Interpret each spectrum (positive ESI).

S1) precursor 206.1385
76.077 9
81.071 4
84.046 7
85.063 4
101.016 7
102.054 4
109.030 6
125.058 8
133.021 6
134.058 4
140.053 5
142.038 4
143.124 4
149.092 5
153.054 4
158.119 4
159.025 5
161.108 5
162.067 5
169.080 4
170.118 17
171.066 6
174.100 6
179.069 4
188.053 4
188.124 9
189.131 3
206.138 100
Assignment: C9H20NO4+; most likely C9H19NO4 as [M+H]+. No structure assigned. Retention time: 0.5 min.

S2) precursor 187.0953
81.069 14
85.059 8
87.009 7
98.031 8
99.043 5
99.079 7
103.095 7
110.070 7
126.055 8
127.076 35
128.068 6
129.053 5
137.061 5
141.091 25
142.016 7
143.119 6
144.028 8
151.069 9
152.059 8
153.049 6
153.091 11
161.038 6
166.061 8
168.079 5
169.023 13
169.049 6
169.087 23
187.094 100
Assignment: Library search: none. No confident formula. Mass differences fit H2O + NH3 to 152.059, CH2O2 to 141.091. Small ions: 141.091 C8H13O2+, 127.076 C7H11O2+, 126.055 C6H8NO2+. Retention time: 0.6 min.

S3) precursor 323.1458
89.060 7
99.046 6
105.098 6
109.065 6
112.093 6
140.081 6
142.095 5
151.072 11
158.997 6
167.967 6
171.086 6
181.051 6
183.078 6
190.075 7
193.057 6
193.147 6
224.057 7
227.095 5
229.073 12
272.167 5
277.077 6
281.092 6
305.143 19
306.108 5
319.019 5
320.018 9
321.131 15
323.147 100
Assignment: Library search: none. No confident formula. Small ions: 109.065 C7H9O+. Retention time: 2.0 min.

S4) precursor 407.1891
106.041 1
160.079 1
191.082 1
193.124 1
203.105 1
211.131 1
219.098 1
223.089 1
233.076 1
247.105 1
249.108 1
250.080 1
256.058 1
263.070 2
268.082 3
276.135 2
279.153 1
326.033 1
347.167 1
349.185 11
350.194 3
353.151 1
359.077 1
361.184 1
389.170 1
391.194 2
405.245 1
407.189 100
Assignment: Tentative composition C16H32NaO10+. Retention time: 2.3 min.

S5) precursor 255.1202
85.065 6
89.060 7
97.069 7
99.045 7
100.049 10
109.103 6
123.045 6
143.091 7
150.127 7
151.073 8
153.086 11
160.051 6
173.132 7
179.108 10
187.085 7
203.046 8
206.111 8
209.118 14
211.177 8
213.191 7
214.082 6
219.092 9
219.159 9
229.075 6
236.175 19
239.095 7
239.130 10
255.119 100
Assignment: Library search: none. No confident formula. Small ions: 85.065 C5H9O+. Retention time: 3.0 min.

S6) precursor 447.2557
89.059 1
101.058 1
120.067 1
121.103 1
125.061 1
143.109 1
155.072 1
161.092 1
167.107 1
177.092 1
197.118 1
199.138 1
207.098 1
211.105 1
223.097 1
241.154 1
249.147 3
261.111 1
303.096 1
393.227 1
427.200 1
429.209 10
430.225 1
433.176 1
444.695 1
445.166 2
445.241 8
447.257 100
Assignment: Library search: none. No confident formula. Small ions: 167.107 C10H15O2+, 161.092 C6H13N2O3+. Retention time: 3.4 min.

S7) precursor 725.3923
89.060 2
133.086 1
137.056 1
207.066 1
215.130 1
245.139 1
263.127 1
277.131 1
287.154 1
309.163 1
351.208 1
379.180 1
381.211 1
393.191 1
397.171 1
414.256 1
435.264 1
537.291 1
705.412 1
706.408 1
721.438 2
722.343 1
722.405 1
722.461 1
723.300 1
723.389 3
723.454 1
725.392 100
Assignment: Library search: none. No confident formula. Small ions: 133.086 C6H13O3+, 89.060 C4H9O2+. Retention time: 3.7 min.

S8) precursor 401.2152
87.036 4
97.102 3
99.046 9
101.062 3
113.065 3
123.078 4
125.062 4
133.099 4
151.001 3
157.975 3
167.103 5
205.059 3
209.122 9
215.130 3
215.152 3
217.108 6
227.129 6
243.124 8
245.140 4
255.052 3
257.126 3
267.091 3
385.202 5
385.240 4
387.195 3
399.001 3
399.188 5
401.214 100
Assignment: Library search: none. No confident formula. Small ions: 97.102 C7H13+. Retention time: 3.7 min.

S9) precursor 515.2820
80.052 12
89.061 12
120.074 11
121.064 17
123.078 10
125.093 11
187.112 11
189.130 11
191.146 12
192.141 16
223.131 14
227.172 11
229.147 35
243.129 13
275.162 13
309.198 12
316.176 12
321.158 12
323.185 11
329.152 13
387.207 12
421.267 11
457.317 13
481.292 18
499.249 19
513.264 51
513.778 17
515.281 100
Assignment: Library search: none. No confident formula. Small ions: 121.064 C8H9O+. Retention time: 4.1 min.

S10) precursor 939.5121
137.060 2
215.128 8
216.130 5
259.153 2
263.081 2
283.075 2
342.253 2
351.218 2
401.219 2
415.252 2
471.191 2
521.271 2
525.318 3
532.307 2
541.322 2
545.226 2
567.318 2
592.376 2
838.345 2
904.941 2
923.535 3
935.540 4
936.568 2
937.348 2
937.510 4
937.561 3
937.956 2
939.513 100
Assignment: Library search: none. No confident formula. Small ions: 137.060 C8H9O2+. Retention time: 4.5 min.

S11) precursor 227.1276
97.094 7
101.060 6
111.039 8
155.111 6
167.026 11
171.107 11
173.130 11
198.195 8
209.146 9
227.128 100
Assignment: Tentative composition C12H19O4+. A better scan would help confirm this. Retention time: 5.4 min.

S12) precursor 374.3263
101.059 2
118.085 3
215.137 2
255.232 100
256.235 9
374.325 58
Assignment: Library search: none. Ranked ion formulas (unconfirmed): C21H44NO4+ (32% of fragment height). Retention time: 5.5 min.

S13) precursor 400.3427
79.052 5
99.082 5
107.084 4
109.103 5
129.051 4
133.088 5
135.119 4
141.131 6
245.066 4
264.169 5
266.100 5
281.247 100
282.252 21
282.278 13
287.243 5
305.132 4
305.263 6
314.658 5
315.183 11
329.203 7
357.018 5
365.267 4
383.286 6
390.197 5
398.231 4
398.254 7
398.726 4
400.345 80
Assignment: Ion formula C23H46NO4+; adduct and structure open. Retention time: 5.7 min.

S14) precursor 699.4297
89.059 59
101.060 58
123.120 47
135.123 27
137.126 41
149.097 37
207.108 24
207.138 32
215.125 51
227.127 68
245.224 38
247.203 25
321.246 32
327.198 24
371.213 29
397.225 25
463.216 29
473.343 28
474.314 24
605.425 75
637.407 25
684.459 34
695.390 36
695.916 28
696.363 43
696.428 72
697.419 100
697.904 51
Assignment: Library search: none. No confident formula. Small ions: 101.060 C5H9O2+, 89.059 C4H9O2+. Retention time: 5.8 min.

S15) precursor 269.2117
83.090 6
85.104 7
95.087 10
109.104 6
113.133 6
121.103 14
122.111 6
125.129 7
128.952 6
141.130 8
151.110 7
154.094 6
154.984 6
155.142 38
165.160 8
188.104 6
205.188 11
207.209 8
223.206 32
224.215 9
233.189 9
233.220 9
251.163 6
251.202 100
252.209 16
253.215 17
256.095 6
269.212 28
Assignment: Ion formula C16H29O3+; adduct and structure open. Retention time: 5.9 min.

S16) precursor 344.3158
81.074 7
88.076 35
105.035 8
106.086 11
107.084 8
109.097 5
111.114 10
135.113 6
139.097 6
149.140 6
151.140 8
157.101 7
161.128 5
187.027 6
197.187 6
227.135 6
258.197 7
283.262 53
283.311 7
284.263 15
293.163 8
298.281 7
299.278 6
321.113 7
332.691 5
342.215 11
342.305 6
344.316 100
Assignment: C20H42NO3+; most likely C20H41NO3 as [M+H]+. No structure assigned. Retention time: 6.0 min.

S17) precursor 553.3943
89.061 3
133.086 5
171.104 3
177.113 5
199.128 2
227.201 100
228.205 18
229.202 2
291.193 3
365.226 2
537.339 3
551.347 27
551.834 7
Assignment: Tentative composition C28H57O10+. Another ion of the same compound would help confirm this. Confidence 0.83. Retention time: 6.1 min.

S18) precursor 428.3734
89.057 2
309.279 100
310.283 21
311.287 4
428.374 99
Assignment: Tentatively CCCCCCCCC=CCCCCCCCC(=O)OCC[N+](C)(CCO)CCO or a related isomer (C25H50NO4, [M]+). Confidence 0.59. Retention time: 6.3 min.
Possible structures for C25H50NO4 [M]+ (probability): CCCCCCCCC=CCCCCCCCC(=O)OCC[N+](C)(CCO)CCO: 0.59; other: 0.41

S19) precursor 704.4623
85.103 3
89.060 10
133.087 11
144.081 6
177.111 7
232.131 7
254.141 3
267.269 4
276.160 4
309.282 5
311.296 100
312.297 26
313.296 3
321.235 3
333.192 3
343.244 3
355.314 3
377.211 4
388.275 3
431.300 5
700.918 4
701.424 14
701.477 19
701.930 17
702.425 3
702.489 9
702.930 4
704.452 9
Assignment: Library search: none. No confident formula. Small ions: 144.081 C10H10N+, 89.060 C4H9O2+. Retention time: 7.6 min.
